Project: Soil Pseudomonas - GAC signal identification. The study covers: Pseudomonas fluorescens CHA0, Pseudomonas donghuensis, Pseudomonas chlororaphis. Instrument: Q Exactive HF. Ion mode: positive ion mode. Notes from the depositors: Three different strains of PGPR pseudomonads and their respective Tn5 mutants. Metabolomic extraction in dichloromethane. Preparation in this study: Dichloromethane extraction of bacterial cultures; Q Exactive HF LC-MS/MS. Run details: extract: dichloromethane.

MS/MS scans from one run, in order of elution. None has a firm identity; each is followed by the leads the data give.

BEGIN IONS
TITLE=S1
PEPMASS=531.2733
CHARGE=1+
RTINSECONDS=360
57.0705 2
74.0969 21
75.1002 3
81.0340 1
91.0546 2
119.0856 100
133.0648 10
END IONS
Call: Formula candidates: C25H43N2O8S+ (score 0.62, explains 87%). Under C25H43N2O8S+: fragment formulas: 133.0648 C9H9O+, 119.0856 C9H11+, 74.0969 C4H12N+.

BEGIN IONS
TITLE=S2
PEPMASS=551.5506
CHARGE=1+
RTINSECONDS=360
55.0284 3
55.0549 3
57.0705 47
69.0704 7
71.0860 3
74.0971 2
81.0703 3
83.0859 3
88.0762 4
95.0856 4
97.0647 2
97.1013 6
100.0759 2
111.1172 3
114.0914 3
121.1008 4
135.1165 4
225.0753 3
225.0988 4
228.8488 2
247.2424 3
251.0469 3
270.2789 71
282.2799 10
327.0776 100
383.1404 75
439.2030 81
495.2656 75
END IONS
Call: Ion formula probably C35H71N2O2+. The call may need more than this one scan. Some main peaks are unassigned, so the spectrum may be mixed.

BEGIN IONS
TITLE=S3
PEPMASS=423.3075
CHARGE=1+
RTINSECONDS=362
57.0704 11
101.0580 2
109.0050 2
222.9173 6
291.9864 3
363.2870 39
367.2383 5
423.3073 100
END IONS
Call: Losses from the precursor: C2H4O2 to 363.2870. Small ions: 57.0704 C4H9+.

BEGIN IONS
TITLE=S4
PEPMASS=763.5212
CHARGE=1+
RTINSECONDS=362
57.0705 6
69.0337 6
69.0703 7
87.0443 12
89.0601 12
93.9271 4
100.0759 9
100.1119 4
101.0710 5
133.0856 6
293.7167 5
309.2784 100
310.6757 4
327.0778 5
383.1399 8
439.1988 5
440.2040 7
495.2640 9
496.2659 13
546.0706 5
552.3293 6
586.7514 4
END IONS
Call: Small ions: 101.0710 C4H9N2O+, 100.0759 C5H10NO+, 89.0601 C4H9O2+, 87.0443 C4H7O2+, 69.0703 C5H9+, 69.0337 C4H5O+.

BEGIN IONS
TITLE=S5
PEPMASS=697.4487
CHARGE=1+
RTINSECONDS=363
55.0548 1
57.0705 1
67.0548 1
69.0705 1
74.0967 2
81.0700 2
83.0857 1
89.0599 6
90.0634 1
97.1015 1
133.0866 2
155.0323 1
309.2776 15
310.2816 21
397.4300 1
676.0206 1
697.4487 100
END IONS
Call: Small ions: 89.0599 C4H9O2+, 83.0857 C6H11+, 81.0700 C6H9+, 74.0967 C4H12N+. Often a marker: 89.0599 (polyethylene glycol unit); isomers are possible.

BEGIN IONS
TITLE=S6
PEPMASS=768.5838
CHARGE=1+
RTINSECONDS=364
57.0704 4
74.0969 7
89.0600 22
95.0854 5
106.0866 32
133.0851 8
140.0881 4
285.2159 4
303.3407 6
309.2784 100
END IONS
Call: Small ions: 106.0866 C4H12NO2+, 89.0600 C4H9O2+, 74.0969 C4H12N+. Often a marker: 89.0600 (polyethylene glycol unit); isomers are possible.

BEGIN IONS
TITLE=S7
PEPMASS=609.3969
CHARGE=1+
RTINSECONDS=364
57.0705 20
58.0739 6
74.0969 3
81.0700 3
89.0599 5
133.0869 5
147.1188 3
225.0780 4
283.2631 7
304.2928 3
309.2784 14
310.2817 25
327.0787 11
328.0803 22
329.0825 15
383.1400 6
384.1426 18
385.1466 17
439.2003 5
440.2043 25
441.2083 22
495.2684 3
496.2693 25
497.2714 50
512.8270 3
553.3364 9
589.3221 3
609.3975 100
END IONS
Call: Ion formula probably C38H56O4P+. What was isolated is the M+2 isotope of that ion.

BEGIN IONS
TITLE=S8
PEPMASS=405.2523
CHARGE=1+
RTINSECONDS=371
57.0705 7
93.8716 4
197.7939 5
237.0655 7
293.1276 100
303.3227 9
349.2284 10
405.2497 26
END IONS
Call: Formula candidates: C18H37N4O4S+ (score 0.20, explains 62%).
